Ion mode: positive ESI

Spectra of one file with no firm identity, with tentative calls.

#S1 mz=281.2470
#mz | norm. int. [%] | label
55.0545 | 21.2 | C4H7+
57.0701 | 24.3 | C4H9+
67.0543 | 45.9 | C5H7+
69.0701 | 23.6 | C5H9+
71.0492 | 17.6 | C4H7O+
75.0263 | 17.3 | 
79.0542 | 22.5 | C6H7+
81.0698 | 60.7 | C6H9+
83.0854 | 17.5 | C6H11+
93.0365 | 19.7 | 
93.0698 | 18.2 | C7H9+
95.0854 | 56.6 | C7H11+
105.0696 | 11.6 | C8H9+
107.0853 | 15.1 | C8H11+
109.1012 | 27.9 | C8H13+
138.0278 | 15.9 | 
157.0257 | 25.0 | 
181.0071 | 29.8 | 
187.0164 | 100.0 | 
195.1374 | 22.2 | C12H19O2+ (C6H14 lost)
195.1743 | 13.4 | C13H23O+ (C5H10O lost)
207.0223 | 63.1 | 
Annotation: Composition C18H33O2+; not identified further.

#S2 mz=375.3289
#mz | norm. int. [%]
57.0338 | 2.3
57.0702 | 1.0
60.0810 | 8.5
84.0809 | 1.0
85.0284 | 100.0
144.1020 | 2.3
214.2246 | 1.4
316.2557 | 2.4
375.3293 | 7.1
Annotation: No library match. No confident formula. Low-mass fragments fit 85.0284 C4H5O2+, 60.0810 C3H10N+. Often a marker: 85.0284 (the acylcarnitine marker); isomers are possible.

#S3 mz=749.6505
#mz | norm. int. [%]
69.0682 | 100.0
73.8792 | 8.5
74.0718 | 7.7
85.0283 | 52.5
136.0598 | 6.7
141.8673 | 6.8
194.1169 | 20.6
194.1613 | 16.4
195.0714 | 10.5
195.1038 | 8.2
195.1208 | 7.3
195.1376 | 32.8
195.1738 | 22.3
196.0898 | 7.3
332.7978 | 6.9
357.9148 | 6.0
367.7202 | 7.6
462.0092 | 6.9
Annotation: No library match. No confident formula. Low-mass fragments fit 85.0283 C4H5O2+, 74.0718 C2H8N3+.

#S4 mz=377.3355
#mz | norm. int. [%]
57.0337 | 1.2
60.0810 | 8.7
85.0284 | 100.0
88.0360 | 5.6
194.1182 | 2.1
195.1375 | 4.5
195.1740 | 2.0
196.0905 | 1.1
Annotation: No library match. Ranked ion formulas (unconfirmed): C20H45N2O4+, score 0.10. Low-mass fragments fit 85.0284 C4H5O2+, 60.0810 C3H10N+. Often a marker: 85.0284 (the acylcarnitine marker); isomers are possible.

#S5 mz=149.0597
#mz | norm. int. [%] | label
65.0388 | 100.0 | C5H5+ (C4H4O2 lost)
72.9371 | 5.9 | 
77.0386 | 4.6 | C6H5+ (C3H4O2 lost)
79.0543 | 2.0 | 
80.9451 | 36.6 | 
93.0336 | 10.9 | C6H5O+ (C3H4O lost)
93.0700 | 2.5 | 
95.0492 | 14.7 | C6H7O+ (C3H2O lost)
98.9556 | 9.8 | 
105.0336 | 50.7 | C7H5O+ (C2H4O lost)
105.0447 | 7.1 | 
105.9628 | 4.3 | 
107.0857 | 2.3 | 
111.0442 | 12.0 | C6H7O2+ (C3H2 lost)
113.9635 | 6.5 | 
116.9662 | 47.9 | 
121.0284 | 60.1 | C7H5O2+ (C2H4 lost)
121.0395 | 36.0 | 
131.9744 | 2.7 | 
139.9822 | 16.7 | 
144.9614 | 2.7 | 
149.0594 | 14.8 | C9H9O2+ precursor
Annotation: Ion formula probably C9H9O2+. This spectrum alone may not be enough to confirm it.
Structure candidates for C9H10O3 [M+H-H2O]+, most likely first: 26% Ethyl salicylate, CCOC(=O)c1ccccc1O; 74% none of these

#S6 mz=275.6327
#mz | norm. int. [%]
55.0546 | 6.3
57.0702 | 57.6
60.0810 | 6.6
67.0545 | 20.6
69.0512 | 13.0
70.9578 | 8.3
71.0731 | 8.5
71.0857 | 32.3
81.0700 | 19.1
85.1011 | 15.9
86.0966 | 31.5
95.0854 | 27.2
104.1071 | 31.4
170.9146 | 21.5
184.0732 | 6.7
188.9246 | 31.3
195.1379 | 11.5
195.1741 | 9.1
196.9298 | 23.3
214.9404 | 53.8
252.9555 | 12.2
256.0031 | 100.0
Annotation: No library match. No confident formula. Low-mass fragments fit 71.0857 C5H11+, 67.0545 C5H7+, 60.0810 C3H10N+, 57.0702 C4H9+, 55.0546 C4H7+.

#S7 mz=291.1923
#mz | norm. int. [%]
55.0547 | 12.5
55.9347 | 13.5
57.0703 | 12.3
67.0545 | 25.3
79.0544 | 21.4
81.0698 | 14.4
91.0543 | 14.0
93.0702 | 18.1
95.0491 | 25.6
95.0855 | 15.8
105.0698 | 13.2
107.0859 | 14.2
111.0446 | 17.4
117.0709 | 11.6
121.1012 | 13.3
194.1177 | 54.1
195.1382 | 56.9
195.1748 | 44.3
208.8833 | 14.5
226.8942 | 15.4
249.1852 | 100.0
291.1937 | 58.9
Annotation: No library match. No confident formula. Low-mass fragments fit 121.1012 C9H13+, 111.0446 C6H7O2+, 107.0859 C8H11+, 95.0855 C7H11+, 95.0491 C6H7O+, 93.0702 C7H9+, 91.0543 C7H7+, 81.0698 C6H9+, 79.0544 C6H7+, 67.0545 C5H7+, 57.0703 C4H9+, 55.0547 C4H7+.

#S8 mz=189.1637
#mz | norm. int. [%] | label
67.0544 | 21.6 | C5H7+
72.9372 | 25.4 | 
75.0265 | 19.6 | 
79.9489 | 22.2 | 
81.0700 | 30.7 | C6H9+
88.9681 | 18.5 | 
91.0542 | 91.5 | C7H7+ (C7H14 lost)
93.0366 | 25.4 | 
95.0851 | 18.2 | C7H11+ (C7H10 lost)
105.0697 | 79.2 | C8H9+ (C6H12 lost)
107.0854 | 31.2 | C8H11+ (C6H10 lost)
115.0544 | 14.9 | 
117.0700 | 16.8 | C9H9+ (C5H12 lost)
119.0855 | 82.7 | C9H11+ (C5H10 lost)
120.9650 | 18.6 | 
121.9727 | 17.8 | 
131.0858 | 15.3 | C10H11+ (C4H10 lost)
133.1011 | 76.5 | C10H13+ (C4H8 lost)
147.1170 | 18.0 | C11H15+ (C3H6 lost)
163.0155 | 18.2 | 
169.0258 | 100.0 | 
189.1638 | 92.2 | C14H21+ precursor
Annotation: Composition C14H21+; not identified further.
